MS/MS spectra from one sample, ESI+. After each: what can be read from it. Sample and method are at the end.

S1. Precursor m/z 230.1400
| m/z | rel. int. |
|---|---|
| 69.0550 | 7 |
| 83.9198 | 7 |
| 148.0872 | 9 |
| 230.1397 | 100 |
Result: Best ion formula, uncertain: C12H16N5+. This scan alone may not settle the call. RT 8.1 min.

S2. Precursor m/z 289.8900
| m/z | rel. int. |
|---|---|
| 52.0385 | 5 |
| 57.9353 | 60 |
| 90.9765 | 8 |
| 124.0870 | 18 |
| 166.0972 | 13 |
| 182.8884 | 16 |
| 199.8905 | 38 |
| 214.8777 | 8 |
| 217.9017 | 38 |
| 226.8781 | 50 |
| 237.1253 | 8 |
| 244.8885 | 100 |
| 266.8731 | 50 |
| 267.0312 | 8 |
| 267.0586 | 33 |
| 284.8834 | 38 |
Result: Reads as inorganic or metal-containing ion. RT 11.9 min.

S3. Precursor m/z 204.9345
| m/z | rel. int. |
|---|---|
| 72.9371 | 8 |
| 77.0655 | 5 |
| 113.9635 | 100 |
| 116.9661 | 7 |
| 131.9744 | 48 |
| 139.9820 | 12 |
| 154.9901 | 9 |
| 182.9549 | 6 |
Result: Reads as inorganic or metal-containing ion. RT 12.1 min.

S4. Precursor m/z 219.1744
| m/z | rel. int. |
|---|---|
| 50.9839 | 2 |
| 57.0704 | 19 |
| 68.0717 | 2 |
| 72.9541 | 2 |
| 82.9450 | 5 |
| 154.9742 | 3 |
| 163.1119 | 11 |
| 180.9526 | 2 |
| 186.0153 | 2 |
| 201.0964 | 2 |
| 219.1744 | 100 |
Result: Likely formula C15H22O ([M+H]+, ion C15H23O+). RT 6.6 min.
Peak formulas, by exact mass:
- 57.0704 = C4H9+ (loss of C11H14O)
- 163.1119 = C11H15O+ (loss of C4H8)
- 219.1744 = C15H23O+ precursor
Candidates, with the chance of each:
- 3,5-Di-tert-butylbenzaldehyde, CC(C)(C)c1cc(C=O)cc(C(C)(C)C)c1 as [M+H]+ 0.30
- 3,5-Di-tert-butyl-4-hydroxybenzyl alcohol, CC(C)(C)c1cc(CO)cc(C(C)(C)C)c1O as [M+H-H2O]+ 0.04
- 1-(4-tert-butylphenyl)-2,2-dimethylpropan-1-one, CC(C)(C)C(=O)c1ccc(C(C)(C)C)cc1 as [M+H]+ 0.04
- not listed 0.62

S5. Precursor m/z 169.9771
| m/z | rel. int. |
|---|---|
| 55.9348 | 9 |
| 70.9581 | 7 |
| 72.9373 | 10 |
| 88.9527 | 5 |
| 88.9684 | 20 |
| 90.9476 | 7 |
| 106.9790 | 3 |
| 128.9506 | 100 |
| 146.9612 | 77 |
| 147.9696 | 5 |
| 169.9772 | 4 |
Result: Reads as inorganic or metal-containing ion. RT 12.1 min.

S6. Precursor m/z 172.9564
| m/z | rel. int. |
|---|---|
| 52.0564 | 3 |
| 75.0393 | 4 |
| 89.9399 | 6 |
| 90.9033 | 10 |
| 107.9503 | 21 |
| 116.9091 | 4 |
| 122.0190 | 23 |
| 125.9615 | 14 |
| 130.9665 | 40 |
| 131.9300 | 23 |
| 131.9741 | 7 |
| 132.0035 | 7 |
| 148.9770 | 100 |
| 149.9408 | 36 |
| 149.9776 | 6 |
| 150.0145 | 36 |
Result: Reads as inorganic or metal-containing ion. RT 5.6 min.

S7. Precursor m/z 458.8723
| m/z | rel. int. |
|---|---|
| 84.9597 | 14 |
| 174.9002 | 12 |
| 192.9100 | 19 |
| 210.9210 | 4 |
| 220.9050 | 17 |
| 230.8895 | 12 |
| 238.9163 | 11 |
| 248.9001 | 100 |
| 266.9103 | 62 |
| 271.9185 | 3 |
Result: Reads as inorganic or metal-containing ion. RT 12.0 min.

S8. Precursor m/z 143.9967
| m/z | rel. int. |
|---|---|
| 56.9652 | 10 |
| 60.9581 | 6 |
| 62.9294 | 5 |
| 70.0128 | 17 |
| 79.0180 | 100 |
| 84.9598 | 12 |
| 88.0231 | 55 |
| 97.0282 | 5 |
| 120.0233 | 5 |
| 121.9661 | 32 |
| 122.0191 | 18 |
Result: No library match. No confident formula. RT 5.6 min.

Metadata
Acquired on: Q Exactive
Run type: blank
Study: Fecal characterization test dataset
Repository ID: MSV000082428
